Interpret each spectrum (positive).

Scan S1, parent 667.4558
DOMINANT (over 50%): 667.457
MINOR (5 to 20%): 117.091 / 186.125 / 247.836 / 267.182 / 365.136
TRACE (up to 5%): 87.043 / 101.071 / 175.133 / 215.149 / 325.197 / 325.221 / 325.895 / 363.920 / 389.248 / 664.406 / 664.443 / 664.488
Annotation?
Fragments with one fitting formula: 117.091 C6H13O2+, 101.071 C4H9N2O+, 87.043 C4H7O2+. Eluted at 593 s.

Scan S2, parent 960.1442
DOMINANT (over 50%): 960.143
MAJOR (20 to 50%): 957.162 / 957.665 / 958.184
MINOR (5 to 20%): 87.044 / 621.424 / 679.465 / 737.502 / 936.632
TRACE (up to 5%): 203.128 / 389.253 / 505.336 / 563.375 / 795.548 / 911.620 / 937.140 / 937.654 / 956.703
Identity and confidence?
Fragments with one fitting formula: 87.044 C4H7O2+. Eluted at 590 s.

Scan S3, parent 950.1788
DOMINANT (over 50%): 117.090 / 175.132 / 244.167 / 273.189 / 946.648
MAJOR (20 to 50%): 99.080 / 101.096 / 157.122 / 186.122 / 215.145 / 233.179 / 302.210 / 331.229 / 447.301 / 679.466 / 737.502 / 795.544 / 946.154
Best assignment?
Fragments with one fitting formula: 157.122 C9H17O2+, 101.096 C6H13O+. Eluted at 586 s.

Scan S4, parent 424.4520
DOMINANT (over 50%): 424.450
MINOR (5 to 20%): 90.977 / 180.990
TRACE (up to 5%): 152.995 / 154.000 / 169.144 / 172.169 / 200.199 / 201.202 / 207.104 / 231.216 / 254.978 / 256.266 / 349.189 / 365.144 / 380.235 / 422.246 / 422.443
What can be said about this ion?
Ion formula probably C28H58NO+. A better scan would help confirm this. Eluted at 596 s.

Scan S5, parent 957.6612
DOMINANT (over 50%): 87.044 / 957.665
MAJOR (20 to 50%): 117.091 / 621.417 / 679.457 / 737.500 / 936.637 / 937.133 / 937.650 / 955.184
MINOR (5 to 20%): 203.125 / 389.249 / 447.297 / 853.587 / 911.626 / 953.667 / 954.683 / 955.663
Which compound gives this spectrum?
Losses from the precursor: HF to 937.650. Fragments with one fitting formula: 117.091 C6H13O2+, 87.044 C4H7O2+. Eluted at 592 s.

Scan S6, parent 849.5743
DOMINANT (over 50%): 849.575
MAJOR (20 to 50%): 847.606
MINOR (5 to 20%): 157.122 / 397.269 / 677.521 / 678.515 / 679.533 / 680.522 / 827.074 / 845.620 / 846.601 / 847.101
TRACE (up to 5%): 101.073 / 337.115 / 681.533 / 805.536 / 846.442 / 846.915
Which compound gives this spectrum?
Fragments with one fitting formula: 157.122 C9H17O2+. Eluted at 587 s.

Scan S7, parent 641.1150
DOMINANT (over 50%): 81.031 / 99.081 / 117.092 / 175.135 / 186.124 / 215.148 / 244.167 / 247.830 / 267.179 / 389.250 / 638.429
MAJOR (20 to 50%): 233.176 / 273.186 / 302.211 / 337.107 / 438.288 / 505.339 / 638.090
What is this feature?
Ion formula probably C30H25O16+. A better scan would help confirm this. Much of the strong signal is not assigned to this ion. Eluted at 585 s.

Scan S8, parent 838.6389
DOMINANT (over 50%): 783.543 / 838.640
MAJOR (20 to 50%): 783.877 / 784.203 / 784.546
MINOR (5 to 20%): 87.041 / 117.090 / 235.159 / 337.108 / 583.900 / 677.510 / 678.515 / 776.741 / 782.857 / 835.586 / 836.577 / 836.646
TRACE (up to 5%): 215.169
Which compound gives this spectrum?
Ion formula probably C46H89NNaO10+. This ion alone may not settle the call. Much of the strong signal is not assigned to this ion. Eluted at 591 s.

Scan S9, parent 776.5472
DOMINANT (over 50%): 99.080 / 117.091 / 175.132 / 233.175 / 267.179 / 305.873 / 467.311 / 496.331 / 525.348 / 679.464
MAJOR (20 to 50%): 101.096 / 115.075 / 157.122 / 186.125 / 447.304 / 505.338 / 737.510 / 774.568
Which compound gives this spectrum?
Fragments with one fitting formula: 117.091 C6H13O2+, 115.075 C6H11O2+, 101.096 C6H13O+. Eluted at 587 s.

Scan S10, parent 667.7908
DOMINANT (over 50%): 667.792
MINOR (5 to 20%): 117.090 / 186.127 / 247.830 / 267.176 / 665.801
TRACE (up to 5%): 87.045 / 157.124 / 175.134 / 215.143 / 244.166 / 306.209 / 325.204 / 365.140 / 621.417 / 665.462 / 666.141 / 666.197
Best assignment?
Likely inorganic or metal-containing ion. A better scan would help confirm this. (p = 0.78). Eluted at 594 s.

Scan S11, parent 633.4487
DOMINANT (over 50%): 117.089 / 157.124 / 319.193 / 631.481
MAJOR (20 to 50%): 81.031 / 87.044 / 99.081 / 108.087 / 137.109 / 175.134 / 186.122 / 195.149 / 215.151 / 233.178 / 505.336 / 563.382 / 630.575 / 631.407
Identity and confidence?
Fragments with one fitting formula: 99.081 C6H11O+, 87.044 C4H7O2+. Eluted at 588 s.

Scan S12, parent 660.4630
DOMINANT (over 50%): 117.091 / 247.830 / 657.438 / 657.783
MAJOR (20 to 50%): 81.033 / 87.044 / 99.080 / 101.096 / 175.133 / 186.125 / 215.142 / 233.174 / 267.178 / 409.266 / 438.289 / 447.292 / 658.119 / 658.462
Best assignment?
Fragments with one fitting formula: 117.091 C6H13O2+, 101.096 C6H13O+, 87.044 C4H7O2+. Eluted at 597 s.

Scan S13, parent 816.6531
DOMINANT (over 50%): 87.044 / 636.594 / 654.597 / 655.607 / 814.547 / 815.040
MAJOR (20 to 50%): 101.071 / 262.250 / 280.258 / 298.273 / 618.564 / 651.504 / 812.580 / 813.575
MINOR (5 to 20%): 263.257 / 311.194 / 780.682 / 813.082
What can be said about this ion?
Ion formula probably C46H90NO10+. Eluted at 591 s.

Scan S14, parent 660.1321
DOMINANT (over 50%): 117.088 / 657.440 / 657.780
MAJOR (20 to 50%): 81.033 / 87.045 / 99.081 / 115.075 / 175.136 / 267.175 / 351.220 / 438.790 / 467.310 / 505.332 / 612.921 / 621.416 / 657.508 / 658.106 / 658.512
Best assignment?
Fragments with one fitting formula: 115.075 C6H11O2+, 99.081 C6H11O+. Eluted at 595 s.

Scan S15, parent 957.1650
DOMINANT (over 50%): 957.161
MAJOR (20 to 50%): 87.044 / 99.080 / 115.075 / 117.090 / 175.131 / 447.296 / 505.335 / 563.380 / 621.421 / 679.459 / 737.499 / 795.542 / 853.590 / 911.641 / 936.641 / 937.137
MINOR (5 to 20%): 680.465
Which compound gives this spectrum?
Fragments with one fitting formula: 87.044 C4H7O2+. Eluted at 588 s.

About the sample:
Species: Homo sapiens
MS platform: maXis
Material: feces
Study: Danone fermentation study
Tags: fecal, fermentation, fermented foods
Repository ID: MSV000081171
